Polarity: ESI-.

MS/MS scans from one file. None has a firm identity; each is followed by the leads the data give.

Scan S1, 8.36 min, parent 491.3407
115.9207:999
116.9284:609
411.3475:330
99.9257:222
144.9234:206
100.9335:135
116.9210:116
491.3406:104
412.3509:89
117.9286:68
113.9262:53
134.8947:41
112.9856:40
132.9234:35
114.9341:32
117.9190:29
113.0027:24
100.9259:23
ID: Ion formula C26H51O6S-; adduct and structure open. This scan alone may not settle the call. Some main peaks are unassigned, so the spectrum may be mixed.

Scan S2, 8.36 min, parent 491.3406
491.3416:999 "C26H51O6S- (precursor)"
96.9600:293 "HO4S-"
411.3844:106 "C26H51O3- (loss of SO3)"
ID: Ion formula C26H51O6S-; adduct and structure open.

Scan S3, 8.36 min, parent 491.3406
491.3417:999 "C26H51O6S- (precursor)"
96.9600:299 "HO4S-"
411.3843:97 "C26H51O3- (loss of SO3)"
ID: Ion formula C26H51O6S-; adduct and structure open.

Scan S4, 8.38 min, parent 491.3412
491.3420:999 "C26H51O6S- (precursor)"
96.9603:304 "HO4S-"
411.3850:98 "C26H51O3- (loss of SO3)"
ID: Ion formula C26H51O6S-; adduct and structure open.

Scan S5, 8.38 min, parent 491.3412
491.3425:999 "C26H51O6S- (precursor)"
96.9602:367 "HO4S-"
411.3853:106 "C26H51O3- (loss of SO3)"
ID: Ion formula C26H51O6S-; adduct and structure open.

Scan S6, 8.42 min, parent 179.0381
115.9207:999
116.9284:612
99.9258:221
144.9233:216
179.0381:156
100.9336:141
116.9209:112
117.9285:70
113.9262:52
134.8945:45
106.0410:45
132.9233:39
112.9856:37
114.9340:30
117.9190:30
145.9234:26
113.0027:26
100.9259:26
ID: Likely inorganic or metal-containing ion.

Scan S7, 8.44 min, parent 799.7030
399.3477:999 "C24H47O4-"
196.8950:133
ID: Tentative composition C48H95O8-.

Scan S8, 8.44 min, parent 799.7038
399.3484:999 "C24H47O4-"
72.9930:243 "C2HO3-"
196.8951:213
78.9590:103
ID: Tentative composition C48H95O8-.

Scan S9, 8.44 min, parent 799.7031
399.3482:999 "C24H47O4-"
196.8948:534
ID: Tentative composition C48H95O8-.

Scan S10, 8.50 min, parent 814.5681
768.5630:999 "C43H78NO10- (loss of CH2O2)"
89.0244:114 "C3H5O3-"
ID: Tentative composition C44H80NO12-. This scan alone may not settle the call.

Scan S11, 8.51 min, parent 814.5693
768.5641:999 "C43H78NO10- (loss of CH2O2)"
89.0244:135 "C3H5O3-"
ID: Tentative composition C44H80NO12-. This scan alone may not settle the call.

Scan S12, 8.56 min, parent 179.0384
79.9574:999
179.0385:468 "C6H11O4S- (precursor)"
99.0816:125 "C6H11O- (loss of SO3)"
ID: C6H11O4S-; most likely C6H12O4S as [M-H]-. No structure assigned.
Possible structures for C6H12O4S [M-H]- (probability): [(E)-hex-1-enyl] hydrogen sulfate, CCCCC=COS(=O)(=O)O 14%; 4-methyl-2-oxopentane-1-sulfonic acid, CC(C)CC(=O)CS(=O)(=O)O 4%; something else 82%

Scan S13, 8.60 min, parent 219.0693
219.0694:999 "C9H15O4S- (precursor)"
79.9571:659
139.1125:267 "C9H15O- (loss of SO3)"
ID: C9H15O4S-; most likely C9H16O4S as [M-H]-. No structure assigned.
Possible structures for C9H16O4S [M-H]- (probability): nona-1,3-dienyl hydrogen sulfate, CCCCCC=CC=COS(=O)(=O)O 18%; CC(C)=CCCC(C)=COS(=O)(=O)O (in silico) 5%; something else 77%

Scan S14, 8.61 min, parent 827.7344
413.3636:999 "C25H49O4-"
72.9930:90 "C2HO3-"
ID: Tentative composition C50H99O8-. Likely class: Fatty Acyls.

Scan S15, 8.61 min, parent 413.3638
413.3645:999 "C25H49O4- (precursor)"
72.9929:141 "C2HO3-"
75.0086:27 "C2H3O3-"
ID: Ion formula C25H49O4-; adduct and structure open.
